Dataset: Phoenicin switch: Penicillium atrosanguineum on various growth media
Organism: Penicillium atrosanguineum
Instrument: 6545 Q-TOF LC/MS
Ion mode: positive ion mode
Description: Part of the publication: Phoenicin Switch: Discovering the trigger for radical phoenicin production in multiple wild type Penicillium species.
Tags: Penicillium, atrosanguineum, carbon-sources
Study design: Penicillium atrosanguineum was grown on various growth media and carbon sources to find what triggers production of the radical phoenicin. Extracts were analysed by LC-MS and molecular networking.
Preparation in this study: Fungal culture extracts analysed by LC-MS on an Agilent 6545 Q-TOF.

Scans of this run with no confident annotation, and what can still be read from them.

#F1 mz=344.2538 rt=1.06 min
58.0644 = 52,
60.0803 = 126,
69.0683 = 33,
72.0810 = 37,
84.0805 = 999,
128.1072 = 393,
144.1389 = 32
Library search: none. Tentative formulas, best first: C17H34N3O4+ (score 0.37, explains 79%). By mass alone: 128.1072 C7H14NO+, 84.0805 C5H10N+, 60.0803 C3H10N+, 58.0644 C3H8N+. Possible markers: 84.0805 (lysine or pipecolate immonium).

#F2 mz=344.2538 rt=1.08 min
60.0805 = 35 C3H10N+,
84.0807 = 70 C5H10N+,
128.1066 = 248 C7H14NO+,
130.0855 = 108 C6H12NO2+,
189.1591 = 281 C9H21N2O2+,
199.1412 = 39,
231.0589 = 21,
285.1783 = 58,
299.1977 = 36 C15H27N2O4+,
344.2542 = 999 precursor
Tentative composition C17H34N3O4+. Class: Carboxylic acids and derivatives.

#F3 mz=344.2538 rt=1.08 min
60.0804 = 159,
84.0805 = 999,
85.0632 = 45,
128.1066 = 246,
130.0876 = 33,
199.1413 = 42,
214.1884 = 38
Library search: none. Tentative formulas, best first: C17H34N3O4+ (score 0.24, explains 65%). By mass alone: 84.0805 C5H10N+, 60.0804 C3H10N+. Possible markers: 84.0805 (lysine or pipecolate immonium).

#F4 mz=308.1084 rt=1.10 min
88.0373 = 73,
117.0634 = 84,
129.0671 = 134,
145.0602 = 204 C5H9N2O3+,
146.0452 = 158 C5H8NO4+,
175.0704 = 338 C6H11N2O4+,
272.0864 = 306 C10H14N3O6+,
290.0988 = 822 C10H16N3O7+,
291.0816 = 72 C10H15N2O8+,
308.1096 = 999 precursor
[M+H]+ of C10H17N3O8, probably Aspergillomarasmine A, NC(CNC(CNC(CC(=O)O)C(=O)O)C(=O)O)C(=O)O. Class: Carboxylic acids and derivatives.
Chance of each structure for C10H17N3O8 [M+H]+: 0.72 Aspergillomarasmine A, NC(CNC(CNC(CC(=O)O)C(=O)O)C(=O)O)C(=O)O; 0.28 other

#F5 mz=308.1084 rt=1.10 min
56.0489 = 427 C3H6N+,
57.0444 = 638 C2H5N2+,
68.0492 = 530 C4H6N+,
88.0380 = 723,
100.0389 = 320 C4H6NO2+,
114.0551 = 351 C5H8NO2+,
117.0652 = 310 C4H9N2O2+,
129.0644 = 999,
146.0447 = 461 C5H8NO4+,
175.0717 = 913 C6H11N2O4+
Ion formula C10H18N3O8+; adduct and structure open. Class: Carboxylic acids and derivatives.

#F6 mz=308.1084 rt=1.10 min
42.0328 = 578 C2H4N+,
44.0491 = 131 C2H6N+,
57.0440 = 157 C2H5N2+,
68.0493 = 471 C4H6N+,
70.0285 = 217 C3H4NO+,
74.0234 = 230 C2H4NO2+,
83.0604 = 468 C4H7N2+,
86.0248 = 188,
88.0380 = 999,
100.0389 = 309 C4H6NO2+
Likely formula C10H17N3O8 ([M+H]+, ion C10H18N3O8+). Class: Carboxylic acids and derivatives.
Chance of each structure for C10H17N3O8 [M+H]+: 0.44 Aspergillomarasmine A, NC(CNC(CNC(CC(=O)O)C(=O)O)C(=O)O)C(=O)O; 0.04 NC(CNCC(N)C(C(=O)O)C(=O)O)C(C(=O)O)C(=O)O; 0.52 other

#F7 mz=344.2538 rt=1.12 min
60.0804 = 57 C3H10N+,
84.0812 = 53 C5H10N+,
110.0946 = 25,
112.0762 = 27 C6H10NO+,
128.1072 = 377 C7H14NO+,
130.0862 = 114 C6H12NO2+,
189.1591 = 465 C9H21N2O2+,
231.0626 = 39,
285.1833 = 81,
344.2541 = 999 precursor
Tentative composition C17H34N3O4+. Class: Carboxylic acids and derivatives.

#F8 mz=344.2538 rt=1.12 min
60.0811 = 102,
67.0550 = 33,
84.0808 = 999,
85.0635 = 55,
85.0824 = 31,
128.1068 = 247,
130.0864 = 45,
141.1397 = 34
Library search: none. Tentative formulas, best first: C17H34N3O4+ (score 0.33, explains 76%). By mass alone: 84.0808 C5H10N+, 60.0811 C3H10N+. Possible markers: 84.0808 (lysine or pipecolate immonium).

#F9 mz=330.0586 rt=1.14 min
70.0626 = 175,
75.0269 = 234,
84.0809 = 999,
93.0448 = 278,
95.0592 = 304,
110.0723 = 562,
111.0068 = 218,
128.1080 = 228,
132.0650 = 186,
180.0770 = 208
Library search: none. No formula scored well. By mass alone: 132.0650 C5H10NO3+, 111.0068 C5H3O3+, 84.0809 C5H10N+. Possible markers: 84.0809 (lysine or pipecolate immonium).

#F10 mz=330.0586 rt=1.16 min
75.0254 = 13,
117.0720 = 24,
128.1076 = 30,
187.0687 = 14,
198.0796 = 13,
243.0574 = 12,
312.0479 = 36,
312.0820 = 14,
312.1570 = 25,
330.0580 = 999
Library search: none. No formula scored well. Mass differences fit H2O to 312.0479. By mass alone: 128.1076 C7H14NO+.

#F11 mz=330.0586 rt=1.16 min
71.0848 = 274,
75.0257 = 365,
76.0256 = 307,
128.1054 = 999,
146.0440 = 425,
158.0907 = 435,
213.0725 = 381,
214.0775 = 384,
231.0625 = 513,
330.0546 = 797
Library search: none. No formula scored well. By mass alone: 71.0848 C5H11+.

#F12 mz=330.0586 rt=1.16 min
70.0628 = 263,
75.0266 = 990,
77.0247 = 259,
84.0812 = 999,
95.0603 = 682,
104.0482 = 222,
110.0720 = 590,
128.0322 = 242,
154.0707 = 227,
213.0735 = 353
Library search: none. No formula scored well. By mass alone: 95.0603 C5H7N2+, 84.0812 C5H10N+. Possible markers: 84.0812 (lysine or pipecolate immonium).

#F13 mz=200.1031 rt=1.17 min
43.0175 = 209 C2H3O+,
44.0487 = 999 C2H6N+,
86.0601 = 176 C4H8NO+,
86.0699 = 66,
87.0441 = 349 C4H7O2+,
111.0555 = 182 C5H7N2O+,
114.0651 = 105 C4H8N3O+,
137.0701 = 110 C7H9N2O+,
154.0972 = 774 C7H12N3O+,
182.0919 = 166 C8H12N3O2+
Tentative composition C8H14N3O3+.

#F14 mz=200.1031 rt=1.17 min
41.0379 = 169 C3H5+,
43.0175 = 384 C2H3O+,
44.0487 = 999 C2H6N+,
45.0330 = 596 C2H5O+,
56.0491 = 55 C3H6N+,
69.0332 = 314 C4H5O+,
70.0649 = 55 C4H8N+,
86.0600 = 39,
87.0442 = 160 C4H7O2+,
109.0743 = 48
Tentative composition C8H14N3O3+. A better scan would help confirm this.

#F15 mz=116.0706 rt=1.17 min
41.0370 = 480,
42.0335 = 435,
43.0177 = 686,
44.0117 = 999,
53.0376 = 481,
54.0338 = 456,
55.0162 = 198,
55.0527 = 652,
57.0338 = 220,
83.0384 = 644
Likely formula C5H9NO2 ([M+H]+, ion C5H10NO2+).

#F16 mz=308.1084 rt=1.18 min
114.0548 = 107 C5H8NO2+,
129.0647 = 162 C5H9N2O2+,
145.0605 = 444 C5H9N2O3+,
163.0725 = 93,
175.0714 = 399 C6H11N2O4+,
221.0743 = 115,
272.0863 = 237 C10H14N3O6+,
273.0703 = 169 C10H13N2O7+,
290.0986 = 768 C10H16N3O7+,
308.1094 = 999 precursor
[M+H]+ of C10H17N3O8, probably Aspergillomarasmine A, NC(CNC(CNC(CC(=O)O)C(=O)O)C(=O)O)C(=O)O. Class: Carboxylic acids and derivatives.
Chance of each structure for C10H17N3O8 [M+H]+: 0.71 Aspergillomarasmine A, NC(CNC(CNC(CC(=O)O)C(=O)O)C(=O)O)C(=O)O; 0.29 other

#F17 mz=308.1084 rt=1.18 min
42.0330 = 860 C2H4N+,
43.0167 = 177,
54.0336 = 183 C3H4N+,
57.0444 = 405 C2H5N2+,
68.0489 = 854 C4H6N+,
70.0277 = 224 C3H4NO+,
83.0588 = 610,
88.0388 = 999 C3H6NO2+,
140.0340 = 173 C6H6NO3+,
202.0977 = 170
Likely formula C10H17N3O8 ([M+H]+, ion C10H18N3O8+). Class: Carboxylic acids and derivatives.
Chance of each structure for C10H17N3O8 [M+H]+: 0.44 Aspergillomarasmine A, NC(CNC(CNC(CC(=O)O)C(=O)O)C(=O)O)C(=O)O; 0.04 NC(CNCC(N)C(C(=O)O)C(=O)O)C(C(=O)O)C(=O)O; 0.52 other

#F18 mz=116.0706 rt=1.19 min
41.0374 = 350 C3H5+,
42.0323 = 98,
43.0539 = 201 C3H7+,
44.0123 = 999 CH2NO+,
53.0383 = 695 C4H5+,
55.0162 = 194,
55.0398 = 123,
55.0521 = 233,
70.0278 = 95 C3H4NO+,
83.0357 = 143
Likely formula C5H9NO2 ([M+H]+, ion C5H10NO2+).

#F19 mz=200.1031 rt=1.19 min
43.0174 = 298 C2H3O+,
44.0486 = 999 C2H6N+,
45.0332 = 186 C2H5O+,
86.0604 = 235 C4H8NO+,
87.0444 = 548 C4H7O2+,
111.0552 = 242 C5H7N2O+,
137.0701 = 264 C7H9N2O+,
154.0971 = 883 C7H12N3O+,
182.0923 = 275 C8H12N3O2+,
200.1025 = 165 precursor
Tentative composition C8H14N3O3+.

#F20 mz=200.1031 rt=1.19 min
41.0382 = 176 C3H5+,
43.0176 = 341 C2H3O+,
44.0489 = 999 C2H6N+,
45.0332 = 311 C2H5O+,
56.0490 = 98 C3H6N+,
69.0333 = 323 C4H5O+,
70.0654 = 59 C4H8N+,
86.0579 = 66,
87.0443 = 267 C4H7O2+,
137.0724 = 46
Tentative composition C8H14N3O3+. A better scan would help confirm this.

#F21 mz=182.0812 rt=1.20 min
41.0375 = 132 C3H5+,
43.0175 = 448 C2H3O+,
44.9968 = 54 CHO2+,
45.0331 = 999 C2H5O+,
68.0493 = 180 C4H6N+,
78.0340 = 82 C5H4N+,
87.0441 = 51 C4H7O2+,
96.0437 = 476 C5H6NO+
Tentative composition C9H12NO3+.
Chance of each structure for C9H12NO3 [M]+: 0.18 O=C(O)CCC[n+]1cccc(O)c1 (in silico); 0.82 other

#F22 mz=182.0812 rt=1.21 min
41.0382 = 118 C3H5+,
43.0175 = 441 C2H3O+,
44.0482 = 40,
45.0331 = 999 C2H5O+,
53.0373 = 43,
68.0493 = 124 C4H6N+,
78.0331 = 69 C5H4N+,
87.0435 = 39,
96.0439 = 385 C5H6NO+
Tentative composition C9H12NO3+.
Chance of each structure for C9H12NO3 [M]+: 0.18 O=C(O)CCC[n+]1cccc(O)c1 (in silico); 0.82 other

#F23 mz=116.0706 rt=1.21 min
40.0292 = 207,
42.0326 = 275,
43.0173 = 292 C2H3O+,
44.0122 = 999 CH2NO+,
45.0331 = 138 C2H5O+,
54.0337 = 214 C3H4N+,
58.0643 = 125 C3H8N+,
69.0335 = 94 C4H5O+,
70.0612 = 203,
83.0345 = 209
Likely formula C5H9NO2 ([M+H]+, ion C5H10NO2+).

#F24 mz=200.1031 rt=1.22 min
43.0175 = 179 C2H3O+,
44.0486 = 999 C2H6N+,
45.0332 = 151 C2H5O+,
83.0606 = 86 C4H7N2+,
86.0605 = 227 C4H8NO+,
87.0444 = 351 C4H7O2+,
111.0549 = 271 C5H7N2O+,
137.0704 = 207 C7H9N2O+,
154.0972 = 589 C7H12N3O+,
182.0912 = 125 C8H12N3O2+
Tentative composition C8H14N3O3+.

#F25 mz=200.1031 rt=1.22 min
43.0175 = 504 C2H3O+,
44.0486 = 999 C2H6N+,
45.0330 = 705 C2H5O+,
56.0488 = 144 C3H6N+,
68.0492 = 129 C4H6N+,
69.0333 = 337 C4H5O+,
69.0441 = 153 C3H5N2+,
70.0651 = 202 C4H8N+,
83.0605 = 195 C4H7N2+,
137.0712 = 126 C7H9N2O+
Tentative composition C8H14N3O3+. A better scan would help confirm this.

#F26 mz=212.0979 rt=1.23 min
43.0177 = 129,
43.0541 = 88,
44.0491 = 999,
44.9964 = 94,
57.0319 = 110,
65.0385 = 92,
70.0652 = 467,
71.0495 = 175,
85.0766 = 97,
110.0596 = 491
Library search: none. No formula scored well. By mass alone: 85.0766 C4H9N2+.

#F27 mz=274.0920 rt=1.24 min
41.0382 = 389 C3H5+,
53.0377 = 282 C4H5+,
68.0495 = 410 C4H6N+,
69.0337 = 291 C4H5O+,
81.0325 = 321 C5H5O+,
84.0437 = 999 C4H6NO+,
97.0277 = 786 C5H5O2+,
108.0447 = 273 C6H6NO+,
154.0491 = 313 C7H8NO3+,
164.0707 = 225 C9H10NO2+
Ion formula C11H16NO7+; adduct and structure open. A better scan would help confirm this.
Chance of each structure for C11H17NO8 [M+H-H2O]+: 0.11 N-Fructosyl pyroglutamate, O=C(O)C1CCC(=O)N1CC1(O)OC(CO)C(O)C1O; 0.06 O=C(O)C1CCC(=O)N1CC1(O)OCC(O)C(O)C1O; 0.04 O=C(CN1C(=O)CCC1C(=O)O)C(O)C(O)C(O)CO; 0.79 other

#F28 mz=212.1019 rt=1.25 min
43.0177 = 121 C2H3O+,
44.0485 = 759 C2H6N+,
57.0341 = 135 C3H5O+,
70.0652 = 999 C4H8N+,
71.0498 = 170 C4H7O+,
78.0455 = 148 C6H6+•,
95.0601 = 129 C5H7N2+,
96.0772 = 137,
110.0587 = 147,
125.0711 = 157 C6H9N2O+
Tentative composition C9H14N3O3+.

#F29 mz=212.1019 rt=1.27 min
41.0378 = 130 C3H5+,
43.0175 = 247 C2H3O+,
44.0487 = 669 C2H6N+,
53.0375 = 85 C4H5+,
57.0336 = 76 C3H5O+,
70.0653 = 999 C4H8N+,
71.0496 = 176 C4H7O+,
80.0490 = 171 C5H6N+,
95.0602 = 163 C5H7N2+,
112.0399 = 69 C5H6NO2+
Tentative composition C9H14N3O3+.

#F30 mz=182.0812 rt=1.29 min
43.0174 = 73 C2H3O+,
87.0446 = 589 C4H7O2+,
96.0440 = 591 C5H6NO+,
110.0571 = 57,
112.9894 = 45,
137.0819 = 53,
140.0833 = 46,
141.0011 = 128,
164.0693 = 84 C9H10NO2+,
182.0812 = 999 precursor
Likely formula C9H12NO3 ([M]+, ion C9H12NO3+).
Chance of each structure for C9H12NO3 [M]+: 0.20 O=C(O)CCC[n+]1cccc(O)c1 (in silico); 0.80 other

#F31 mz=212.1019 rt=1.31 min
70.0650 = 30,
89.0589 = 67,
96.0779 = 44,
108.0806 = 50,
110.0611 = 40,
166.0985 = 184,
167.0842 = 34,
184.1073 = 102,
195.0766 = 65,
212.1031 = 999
Ion formula C9H14N3O3+; adduct and structure open.

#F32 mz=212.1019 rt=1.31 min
41.0372 = 191,
44.0490 = 512 C2H6N+,
70.0630 = 112,
96.0789 = 260,
125.0716 = 483 C6H9N2O+,
138.1023 = 217 C7H12N3+,
166.0964 = 635 C8H12N3O+,
184.1083 = 727 C8H14N3O2+,
194.0772 = 110,
212.1033 = 999 precursor
Likely formula C9H13N3O3 ([M+H]+, ion C9H14N3O3+).

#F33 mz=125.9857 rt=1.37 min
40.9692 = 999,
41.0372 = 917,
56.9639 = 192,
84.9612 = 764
Likely inorganic or metal-containing ion. A better scan would help confirm this.

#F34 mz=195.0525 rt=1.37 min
56.9638 = 485,
59.0670 = 431,
83.0605 = 439 C4H7N2+,
87.0450 = 999 C4H7O2+,
98.0589 = 323 C5H8NO+,
136.0992 = 67,
149.0795 = 341,
153.0769 = 74
Likely formula C7H12N2O2 ([M+K]+, ion C7H12KN2O2+). This ion alone may not settle the call.
